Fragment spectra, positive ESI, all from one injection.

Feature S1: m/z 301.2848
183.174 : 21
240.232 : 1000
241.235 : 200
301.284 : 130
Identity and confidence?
Likely lauramidopropyl dimethylamine oxide, CCCCCCCCCCCC(=O)NCCC[N+](C)(C)[O-] or a close isomer (C17H36N2O2, [M+H]+). Confidence 0.76. RT 4.5 min.
Ranked candidates for C17H36N2O2 [M+H]+: 0.76 lauramidopropyl dimethylamine oxide, CCCCCCCCCCCC(=O)NCCC[N+](C)(C)[O-]; 0.24 other
Fragment ions: 240.232 = C15H30NO+ (loss of C2H7NO); 301.284 = C17H37N2O2+ precursor

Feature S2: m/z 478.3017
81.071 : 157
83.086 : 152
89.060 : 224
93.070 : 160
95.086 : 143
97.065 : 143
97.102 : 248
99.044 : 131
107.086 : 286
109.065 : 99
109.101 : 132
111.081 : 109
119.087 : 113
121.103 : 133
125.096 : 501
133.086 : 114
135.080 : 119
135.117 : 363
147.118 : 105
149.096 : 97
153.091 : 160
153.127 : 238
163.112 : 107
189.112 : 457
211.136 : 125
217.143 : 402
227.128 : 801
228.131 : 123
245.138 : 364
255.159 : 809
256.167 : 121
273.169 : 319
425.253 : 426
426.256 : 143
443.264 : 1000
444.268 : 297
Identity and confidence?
Tentative composition C23H44NO9+. RT 4.6 min.
Fragment ions: 81.071 = C6H9+; 83.086 = C6H11+; 89.060 = C4H9O2+; 93.070 = C7H9+; 95.086 = C7H11+; 97.065 = C6H9O+; 97.102 = C7H13+; 99.044 = C5H7O2+; 107.086 = C8H11+; 109.065 = C7H9O+; 109.101 = C8H13+; 111.081 = C7H11O+; 125.096 = C8H13O+; 135.080 = C9H11O+; 135.117 = C10H15+; 149.096 = C10H13O+; 153.091 = C9H13O2+; 153.127 = C10H17O+; 163.112 = C11H15O+; 189.112 = C9H17O4+; 211.136 = C15H17N+•; 217.143 = C11H21O4+; 227.128 = C12H19O4+; 245.138 = C12H21O5+; 255.159 = C14H23O4+; 273.169 = C14H25O5+; 425.253 = C23H37O7+ (loss of 2 H2O + NH3); 443.264 = C23H39O8+ (loss of H2O + NH3)

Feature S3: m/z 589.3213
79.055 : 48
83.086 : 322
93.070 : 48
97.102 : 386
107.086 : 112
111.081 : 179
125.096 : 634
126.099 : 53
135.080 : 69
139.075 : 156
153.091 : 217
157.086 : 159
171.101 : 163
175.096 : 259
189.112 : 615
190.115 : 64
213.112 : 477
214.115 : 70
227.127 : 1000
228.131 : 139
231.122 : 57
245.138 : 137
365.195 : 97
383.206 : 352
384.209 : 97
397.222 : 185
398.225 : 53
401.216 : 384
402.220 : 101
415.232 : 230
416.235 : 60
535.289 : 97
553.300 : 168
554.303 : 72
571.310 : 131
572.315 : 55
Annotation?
Tentative composition C29H49O12+. RT 4.7 min.
Fragment ions: 79.055 = C6H7+; 83.086 = C6H11+; 93.070 = C7H9+; 97.102 = C7H13+; 107.086 = C8H11+; 111.081 = C7H11O+; 125.096 = C8H13O+; 135.080 = C9H11O+; 139.075 = C8H11O2+; 153.091 = C9H13O2+; 157.086 = C8H13O3+; 171.101 = C9H15O3+; 175.096 = C8H15O4+; 189.112 = C9H17O4+; 213.112 = C11H17O4+; 227.127 = C12H19O4+; 231.122 = C11H19O5+; 245.138 = C12H21O5+; 365.195 = C20H29O6+; 383.206 = C20H31O7+; 397.222 = C21H33O7+ (loss of C8H16O5); 401.216 = C20H33O8+ (loss of C9H16O4); 415.232 = C21H35O8+ (loss of C8H14O4); 535.289 = C29H43O9+ (loss of 3 H2O); 553.300 = C29H45O10+ (loss of 2 H2O); 571.310 = C29H47O11+ (loss of H2O)

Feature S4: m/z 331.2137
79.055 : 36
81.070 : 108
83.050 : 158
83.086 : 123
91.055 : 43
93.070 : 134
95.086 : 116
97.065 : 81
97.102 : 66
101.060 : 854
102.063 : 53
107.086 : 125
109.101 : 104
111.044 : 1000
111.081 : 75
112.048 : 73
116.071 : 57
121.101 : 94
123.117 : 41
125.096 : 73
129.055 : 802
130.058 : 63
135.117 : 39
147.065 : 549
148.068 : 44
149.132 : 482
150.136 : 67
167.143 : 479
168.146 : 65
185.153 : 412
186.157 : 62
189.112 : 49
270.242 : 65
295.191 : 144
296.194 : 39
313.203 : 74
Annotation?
Fragments with one fitting formula: 149.132 C11H17+, 129.055 C6H9O3+, 125.096 C8H13O+, 121.101 C9H13+, 116.071 C5H10NO2+, 111.081 C7H11O+, 111.044 C6H7O2+, 109.101 C8H13+, 107.086 C8H11+, 101.060 C5H9O2+, 97.102 C7H13+, 97.065 C6H9O+, 95.086 C7H11+, 93.070 C7H9+, 83.086 C6H11+, 83.050 C5H7O+, 81.070 C6H9+. Formula: undetermined. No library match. RT 4.6 min.

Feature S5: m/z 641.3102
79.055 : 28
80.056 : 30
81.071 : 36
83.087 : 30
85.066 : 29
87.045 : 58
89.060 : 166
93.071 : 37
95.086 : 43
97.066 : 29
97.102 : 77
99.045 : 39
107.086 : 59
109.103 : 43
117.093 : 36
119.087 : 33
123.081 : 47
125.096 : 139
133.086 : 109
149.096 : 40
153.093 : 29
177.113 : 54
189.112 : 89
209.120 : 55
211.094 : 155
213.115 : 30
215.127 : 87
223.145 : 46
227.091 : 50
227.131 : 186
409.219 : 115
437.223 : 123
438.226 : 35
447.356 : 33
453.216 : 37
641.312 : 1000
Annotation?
Fragments with one fitting formula: 125.096 C8H13O+, 123.081 C8H11O+, 107.086 C8H11+, 99.045 C5H7O2+, 97.102 C7H13+, 95.086 C7H11+, 89.060 C4H9O2+, 87.045 C4H7O2+. Commonly read as 89.060 (polyethylene glycol unit), though other structures fit. Formula: undetermined. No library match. RT 4.4 min.

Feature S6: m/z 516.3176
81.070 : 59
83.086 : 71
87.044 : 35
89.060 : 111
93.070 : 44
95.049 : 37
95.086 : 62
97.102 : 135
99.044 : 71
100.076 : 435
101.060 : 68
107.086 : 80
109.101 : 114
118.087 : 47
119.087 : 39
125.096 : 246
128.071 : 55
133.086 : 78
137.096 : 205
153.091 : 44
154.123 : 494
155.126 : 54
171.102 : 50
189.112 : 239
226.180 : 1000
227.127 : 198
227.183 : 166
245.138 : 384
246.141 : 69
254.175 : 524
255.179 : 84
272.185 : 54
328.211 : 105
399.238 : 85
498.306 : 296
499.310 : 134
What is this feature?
Formula candidates: C26H46NO9+ (89% of fragment height). The first would be C26H45NO9 as [M+H]+. If C26H46NO9+: fragments: 498.306 C26H44NO8+, 399.238 C21H35O7+, 328.211 C17H30NO5+, 272.185 C14H26NO4+, 254.175 C14H24NO3+, 245.138 C12H21O5+, 227.127 C12H19O4+, 226.180 C13H24NO2+, 189.112 C9H17O4+, 171.102 C9H15O3+, 154.123 C9H16NO+, 153.091 C9H13O2+, 137.096 C9H13O+, 128.071 C6H10NO2+, 125.096 C8H13O+, 118.087 C5H12NO2+, 109.101 C8H13+, 107.086 C8H11+, 101.060 C5H9O2+, 100.076 C5H10NO+, 99.044 C5H7O2+, 97.102 C7H13+, 95.086 C7H11+, 93.070 C7H9+, 89.060 C4H9O2+, 83.086 C6H11+, 81.070 C6H9+. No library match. RT 4.5 min.

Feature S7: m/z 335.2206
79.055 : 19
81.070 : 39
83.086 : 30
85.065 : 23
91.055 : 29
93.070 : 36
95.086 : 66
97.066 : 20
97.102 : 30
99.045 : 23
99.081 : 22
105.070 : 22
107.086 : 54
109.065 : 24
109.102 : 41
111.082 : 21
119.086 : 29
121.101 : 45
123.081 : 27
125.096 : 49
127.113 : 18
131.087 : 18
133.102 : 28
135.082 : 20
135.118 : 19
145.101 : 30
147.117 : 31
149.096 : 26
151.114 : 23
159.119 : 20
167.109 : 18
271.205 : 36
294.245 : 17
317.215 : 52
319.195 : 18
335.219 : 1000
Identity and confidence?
Losses from the precursor: CH2O2 + H2O to 271.205. Fragments with one fitting formula: 149.096 C10H13O+, 147.117 C11H15+, 145.101 C11H13+, 125.096 C8H13O+, 123.081 C8H11O+, 121.101 C9H13+, 119.086 C9H11+, 109.102 C8H13+, 109.065 C7H9O+, 107.086 C8H11+, 105.070 C8H9+, 99.081 C6H11O+, 99.045 C5H7O2+, 97.102 C7H13+, 95.086 C7H11+, 93.070 C7H9+, 91.055 C7H7+, 85.065 C5H9O+, 83.086 C6H11+, 81.070 C6H9+. Commonly read as 91.055 (benzyl or tropylium), though other structures fit. Formula: undetermined. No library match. RT 4.5 min.

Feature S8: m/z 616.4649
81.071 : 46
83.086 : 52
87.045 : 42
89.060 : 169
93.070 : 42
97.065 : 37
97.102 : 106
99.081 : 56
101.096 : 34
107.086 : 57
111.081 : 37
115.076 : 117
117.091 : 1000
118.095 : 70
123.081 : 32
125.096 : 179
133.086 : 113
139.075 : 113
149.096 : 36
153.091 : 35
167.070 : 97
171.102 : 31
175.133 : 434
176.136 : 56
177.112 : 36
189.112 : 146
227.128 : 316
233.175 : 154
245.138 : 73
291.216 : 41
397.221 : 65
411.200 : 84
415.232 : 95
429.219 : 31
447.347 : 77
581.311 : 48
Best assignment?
Likely PPG (10), CC(O)COC(C)COC(C)COC(C)COC(C)COC(C)COC(C)COC(C)COC(C)COC(C)CO or a close isomer (C30H62O11, [M+NH4]+). This scan alone may not settle the call. Confidence 0.78. RT 4.5 min.
Ranked candidates for C30H62O11 [M+NH4]+: 0.38 PPG (10), CC(O)COC(C)COC(C)COC(C)COC(C)COC(C)COC(C)COC(C)COC(C)COC(C)CO; 0.04 CC(O)COC(C)COC(C)COC(C)COC(C)COCC(C)OCC(C)OCC(C)OCC(C)OCC(C)O; 0.58 other
Fragment ions: 81.071 = C6H9+; 83.086 = C6H11+; 87.045 = C4H7O2+; 89.060 = C4H9O2+; 93.070 = C7H9+; 97.102 = C7H13+; 99.081 = C6H11O+; 107.086 = C8H11+; 115.076 = C6H11O2+; 117.091 = C6H13O2+; 125.096 = C8H13O+; 139.075 = C8H11O2+; 167.070 = C9H11O3+; 175.133 = C9H19O3+; 189.112 = C9H17O4+; 227.128 = C12H19O4+; 233.175 = C12H25O4+; 245.138 = C12H21O5+; 291.216 = C15H31O5+

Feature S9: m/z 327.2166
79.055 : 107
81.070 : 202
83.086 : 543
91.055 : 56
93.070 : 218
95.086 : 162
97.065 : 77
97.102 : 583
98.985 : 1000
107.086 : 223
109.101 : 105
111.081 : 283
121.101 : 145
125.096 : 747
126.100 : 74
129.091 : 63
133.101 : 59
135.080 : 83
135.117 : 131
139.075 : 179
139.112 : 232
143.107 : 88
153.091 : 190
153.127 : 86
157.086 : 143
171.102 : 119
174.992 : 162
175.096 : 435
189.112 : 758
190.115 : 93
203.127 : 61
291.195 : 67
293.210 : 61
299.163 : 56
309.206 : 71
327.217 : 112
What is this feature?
Tentative composition C18H31O5+. Confidence 0.82. RT 4.7 min.
Fragment ions: 79.055 = C6H7+; 81.070 = C6H9+; 83.086 = C6H11+; 91.055 = C7H7+; 93.070 = C7H9+; 95.086 = C7H11+; 97.065 = C6H9O+; 97.102 = C7H13+; 107.086 = C8H11+; 109.101 = C8H13+; 111.081 = C7H11O+; 121.101 = C9H13+; 125.096 = C8H13O+; 129.091 = C7H13O2+ (loss of C11H18O3); 135.080 = C9H11O+ (loss of C9H20O4); 135.117 = C10H15+ (loss of C8H16O5); 139.075 = C8H11O2+ (loss of C10H20O3); 139.112 = C9H15O+ (loss of C9H16O4); 143.107 = C8H15O2+ (loss of C10H16O3); 153.091 = C9H13O2+ (loss of C9H18O3); 153.127 = C10H17O+ (loss of C8H14O4); 157.086 = C8H13O3+ (loss of C10H18O2); 171.102 = C9H15O3+ (loss of C9H16O2); 175.096 = C8H15O4+ (loss of C10H16O); 189.112 = C9H17O4+ (loss of C9H14O); 203.127 = C10H19O4+ (loss of C8H12O); 291.195 = C18H27O3+ (loss of 2 H2O); 309.206 = C18H29O4+ (loss of H2O); 327.217 = C18H31O5+ precursor

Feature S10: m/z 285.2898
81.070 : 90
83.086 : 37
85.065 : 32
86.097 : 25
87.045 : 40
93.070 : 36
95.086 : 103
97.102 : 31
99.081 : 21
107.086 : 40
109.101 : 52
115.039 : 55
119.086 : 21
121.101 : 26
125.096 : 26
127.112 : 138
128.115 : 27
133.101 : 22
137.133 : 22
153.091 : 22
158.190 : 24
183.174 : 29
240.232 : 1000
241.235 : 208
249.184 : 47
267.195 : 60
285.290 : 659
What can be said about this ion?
Likely N-[3-(Dimethylamino)propyl]dodecanamide, CCCCCCCCCCCC(=O)NCCCN(C)C or a close isomer (C17H36N2O, [M+H]+). Confidence 0.84. RT 4.6 min.
Ranked candidates for C17H36N2O [M+H]+: 0.84 N-[3-(Dimethylamino)propyl]dodecanamide, CCCCCCCCCCCC(=O)NCCCN(C)C; 0.16 other
Fragment ions: 81.070 = C6H9+; 95.086 = C7H11+ (loss of C10H26N2O); 109.101 = C8H13+ (loss of C9H24N2O); 127.112 = C8H15O+ (loss of C9H22N2); 240.232 = C15H30NO+ (loss of C2H7N); 285.290 = C17H37N2O+ precursor

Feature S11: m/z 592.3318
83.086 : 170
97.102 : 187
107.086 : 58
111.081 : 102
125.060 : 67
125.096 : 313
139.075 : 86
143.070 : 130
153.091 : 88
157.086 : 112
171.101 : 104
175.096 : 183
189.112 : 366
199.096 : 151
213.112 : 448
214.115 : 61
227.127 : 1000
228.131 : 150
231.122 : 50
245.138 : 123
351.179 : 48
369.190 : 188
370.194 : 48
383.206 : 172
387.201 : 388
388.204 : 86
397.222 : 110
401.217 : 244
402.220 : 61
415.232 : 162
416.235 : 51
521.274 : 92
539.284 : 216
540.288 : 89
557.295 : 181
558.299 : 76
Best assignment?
Tentative composition C28H50NO12+. RT 4.6 min.
Fragment ions: 83.086 = C6H11+; 97.102 = C7H13+; 107.086 = C8H11+; 111.081 = C7H11O+; 125.060 = C7H9O2+; 125.096 = C8H13O+; 139.075 = C8H11O2+; 143.070 = C7H11O3+; 153.091 = C9H13O2+; 157.086 = C8H13O3+; 171.101 = C9H15O3+; 175.096 = C8H15O4+; 189.112 = C9H17O4+; 199.096 = C10H15O4+; 213.112 = C11H17O4+; 227.127 = C12H19O4+; 231.122 = C11H19O5+; 245.138 = C12H21O5+; 369.190 = C19H29O7+; 383.206 = C20H31O7+; 387.201 = C19H31O8+; 397.222 = C21H33O7+ (loss of C7H17NO5); 401.217 = C20H33O8+ (loss of C8H17NO4); 415.232 = C21H35O8+ (loss of C7H15NO4); 521.274 = C28H41O9+ (loss of H9NO3); 539.284 = C28H43O10+ (loss of 2 H2O + NH3); 557.295 = C28H45O11+ (loss of H2O + NH3)

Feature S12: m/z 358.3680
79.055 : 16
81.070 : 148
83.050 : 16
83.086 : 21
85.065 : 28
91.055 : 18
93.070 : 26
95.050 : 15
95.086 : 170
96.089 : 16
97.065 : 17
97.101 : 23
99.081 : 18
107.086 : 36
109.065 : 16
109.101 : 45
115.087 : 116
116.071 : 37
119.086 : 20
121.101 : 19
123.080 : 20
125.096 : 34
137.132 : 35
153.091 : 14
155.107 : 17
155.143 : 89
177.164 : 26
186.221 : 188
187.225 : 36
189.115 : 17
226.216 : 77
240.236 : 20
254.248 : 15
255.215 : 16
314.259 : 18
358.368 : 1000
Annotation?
Tentative composition C22H48NO2+. This scan alone may not settle the call. Confidence 0.74. RT 4.5 min.
Fragment ions: 79.055 = C6H7+; 81.070 = C6H9+; 83.050 = C5H7O+; 83.086 = C6H11+; 85.065 = C5H9O+; 93.070 = C7H9+; 95.086 = C7H11+; 97.065 = C6H9O+; 97.101 = C7H13+; 99.081 = C6H11O+; 107.086 = C8H11+; 109.101 = C8H13+; 121.101 = C9H13+; 125.096 = C8H13O+; 137.132 = C10H17+; 155.143 = C10H19O+; 177.164 = C13H21+ (loss of C9H27NO2); 186.221 = C12H28N+ (loss of C10H20O2); 358.368 = C22H48NO2+ precursor

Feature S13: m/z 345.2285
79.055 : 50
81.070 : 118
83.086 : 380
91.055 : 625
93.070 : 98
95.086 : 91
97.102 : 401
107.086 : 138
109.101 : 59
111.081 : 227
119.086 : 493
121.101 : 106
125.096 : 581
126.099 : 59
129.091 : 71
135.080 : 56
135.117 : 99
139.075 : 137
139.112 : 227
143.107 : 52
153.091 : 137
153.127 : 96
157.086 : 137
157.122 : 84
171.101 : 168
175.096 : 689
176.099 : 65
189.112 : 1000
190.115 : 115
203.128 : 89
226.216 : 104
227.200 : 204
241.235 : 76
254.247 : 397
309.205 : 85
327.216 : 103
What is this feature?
Likely formula C18H32O6 ([M+H]+, ion C18H33O6+). This scan alone may not settle the call. Confidence 0.79. RT 4.7 min.
Fragment ions: 79.055 = C6H7+; 81.070 = C6H9+; 83.086 = C6H11+; 91.055 = C7H7+; 93.070 = C7H9+; 95.086 = C7H11+; 97.102 = C7H13+; 107.086 = C8H11+; 109.101 = C8H13+; 111.081 = C7H11O+; 119.086 = C9H11+; 121.101 = C9H13+; 125.096 = C8H13O+; 129.091 = C7H13O2+; 135.080 = C9H11O+; 135.117 = C10H15+; 139.075 = C8H11O2+; 139.112 = C9H15O+; 143.107 = C8H15O2+; 153.091 = C9H13O2+ (loss of C9H20O4); 153.127 = C10H17O+ (loss of C8H16O5); 157.086 = C8H13O3+ (loss of C10H20O3); 157.122 = C9H17O2+ (loss of C9H16O4); 171.101 = C9H15O3+ (loss of C9H18O3); 175.096 = C8H15O4+ (loss of C10H18O2); 189.112 = C9H17O4+ (loss of C9H16O2); 203.128 = C10H19O4+ (loss of C8H14O2); 227.200 = C14H27O2+ (loss of C4H6O4); 309.205 = C18H29O4+ (loss of 2 H2O); 327.216 = C18H31O5+ (loss of H2O)

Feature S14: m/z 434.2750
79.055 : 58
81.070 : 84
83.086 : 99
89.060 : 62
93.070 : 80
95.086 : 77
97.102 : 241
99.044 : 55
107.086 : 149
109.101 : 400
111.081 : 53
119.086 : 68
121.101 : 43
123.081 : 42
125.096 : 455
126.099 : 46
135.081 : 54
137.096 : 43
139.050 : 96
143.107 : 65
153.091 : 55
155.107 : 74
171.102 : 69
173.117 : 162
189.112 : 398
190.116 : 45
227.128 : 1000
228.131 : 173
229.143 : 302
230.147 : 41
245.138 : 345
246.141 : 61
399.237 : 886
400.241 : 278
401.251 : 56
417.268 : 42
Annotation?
Likely formula C21H36O8 ([M+NH4]+, ion C21H40NO8+). Confidence 0.99. RT 4.4 min.
Fragment ions: 79.055 = C6H7+; 81.070 = C6H9+; 83.086 = C6H11+; 89.060 = C4H9O2+; 93.070 = C7H9+; 95.086 = C7H11+; 97.102 = C7H13+; 99.044 = C5H7O2+; 107.086 = C8H11+; 109.101 = C8H13+; 111.081 = C7H11O+; 119.086 = C9H11+; 121.101 = C9H13+; 123.081 = C8H11O+; 125.096 = C8H13O+; 135.081 = C9H11O+; 137.096 = C9H13O+; 143.107 = C8H15O2+; 153.091 = C9H13O2+; 155.107 = C9H15O2+; 171.102 = C9H15O3+; 173.117 = C9H17O3+; 189.112 = C9H17O4+; 227.128 = C12H19O4+; 229.143 = C12H21O4+; 245.138 = C12H21O5+ (loss of C9H19NO3); 399.237 = C21H35O7+ (loss of H2O + NH3)

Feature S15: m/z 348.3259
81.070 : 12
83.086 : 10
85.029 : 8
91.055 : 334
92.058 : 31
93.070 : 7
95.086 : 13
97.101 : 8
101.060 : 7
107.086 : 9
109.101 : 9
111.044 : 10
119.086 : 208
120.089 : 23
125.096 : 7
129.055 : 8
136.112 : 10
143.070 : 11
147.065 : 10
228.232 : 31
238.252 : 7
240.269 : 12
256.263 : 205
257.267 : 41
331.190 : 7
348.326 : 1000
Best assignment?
Likely formula C23H42NO ([M]+, ion C23H42NO+). Likely class: Benzene and substituted derivatives. Confidence 0.76. RT 4.5 min.
Fragment ions: 91.055 = C7H7+; 119.086 = C9H11+; 228.232 = C14H30NO+ (loss of C9H12); 256.263 = C16H34NO+ (loss of C7H8); 348.326 = C23H42NO+ precursor

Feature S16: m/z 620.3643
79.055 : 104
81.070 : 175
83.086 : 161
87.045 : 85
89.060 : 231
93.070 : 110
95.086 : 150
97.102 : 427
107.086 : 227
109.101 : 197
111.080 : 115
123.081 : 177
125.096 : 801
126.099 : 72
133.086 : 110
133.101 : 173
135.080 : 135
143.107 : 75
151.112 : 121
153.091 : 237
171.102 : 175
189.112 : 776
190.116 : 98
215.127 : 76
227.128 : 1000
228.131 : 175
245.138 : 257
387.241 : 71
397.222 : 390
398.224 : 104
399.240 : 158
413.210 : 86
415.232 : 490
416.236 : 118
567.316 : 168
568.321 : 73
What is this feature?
Tentative composition C30H54NO12+. RT 4.6 min.
Fragment ions: 79.055 = C6H7+; 81.070 = C6H9+; 83.086 = C6H11+; 87.045 = C4H7O2+; 89.060 = C4H9O2+; 93.070 = C7H9+; 95.086 = C7H11+; 97.102 = C7H13+; 107.086 = C8H11+; 109.101 = C8H13+; 111.080 = C7H11O+; 123.081 = C8H11O+; 125.096 = C8H13O+; 135.080 = C9H11O+; 143.107 = C8H15O2+; 151.112 = C10H15O+; 153.091 = C9H13O2+; 171.102 = C9H15O3+; 189.112 = C9H17O4+; 227.128 = C12H19O4+; 245.138 = C12H21O5+; 397.222 = C21H33O7+; 399.240 = C21H35O7+; 415.232 = C21H35O8+; 567.316 = C30H47O10+ (loss of 2 H2O + NH3)

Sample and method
Listed for the study as a whole: Homo sapiens, environmental samples
MS platform: Orbitrap (Q-Exactive)
Preparation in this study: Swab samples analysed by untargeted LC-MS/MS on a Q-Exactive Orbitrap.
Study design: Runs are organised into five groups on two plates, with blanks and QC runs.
Material: swab
